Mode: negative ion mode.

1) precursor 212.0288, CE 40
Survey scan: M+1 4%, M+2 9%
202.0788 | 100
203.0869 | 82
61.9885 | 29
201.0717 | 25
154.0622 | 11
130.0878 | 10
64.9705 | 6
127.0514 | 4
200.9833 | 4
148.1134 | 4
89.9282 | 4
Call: No confident formula. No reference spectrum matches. RT 4.6 min.

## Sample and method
Mass spectrometer: Thermo Orbitrap Exploris 120
Run type: pooled QC
Sample metadata: chromatography: HILIC; Atlantis Premier BEH Z-HILIC Column (2.1 × 100 mm, 1.7 μm); material: Tumor cells
Title: Metabolic Flux Analysis of Glycolysis and the Pentose Phosphate Pathway Using U-¹³C-Glucose Stable Isotope Tracing in Wild-type and sgTIGAR HT-29 Cl.16E Cells
